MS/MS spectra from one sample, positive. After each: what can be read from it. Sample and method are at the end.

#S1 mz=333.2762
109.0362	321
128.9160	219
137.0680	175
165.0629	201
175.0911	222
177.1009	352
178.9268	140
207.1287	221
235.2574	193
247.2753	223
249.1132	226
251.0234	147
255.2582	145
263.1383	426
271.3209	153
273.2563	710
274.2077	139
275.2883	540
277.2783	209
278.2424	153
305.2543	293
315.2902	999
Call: Tentative composition C20H38NaO2+. This ion alone may not settle the call. Much of the strong signal is not assigned to this ion. Retention 1704 s.

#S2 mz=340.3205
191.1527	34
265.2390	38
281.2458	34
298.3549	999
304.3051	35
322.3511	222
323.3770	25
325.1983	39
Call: Tentative composition C21H42NO2+. Much of the strong signal is not assigned to this ion. Retention 1712 s.

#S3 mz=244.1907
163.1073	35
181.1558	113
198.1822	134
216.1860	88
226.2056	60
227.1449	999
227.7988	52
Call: Ion formula C13H26NO3+; adduct and structure open. A better scan would help confirm this. Much of the strong signal is not assigned to this ion. Retention 1718 s.

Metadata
Organism or sample type: Homo sapiens
Mass spectrometer: LTQ Orbitrap Velos
Material: primary lung fibroblasts
Treatment: icMERS-CoV infection
Method: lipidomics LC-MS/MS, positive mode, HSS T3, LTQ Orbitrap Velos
Time: 48 h
Project: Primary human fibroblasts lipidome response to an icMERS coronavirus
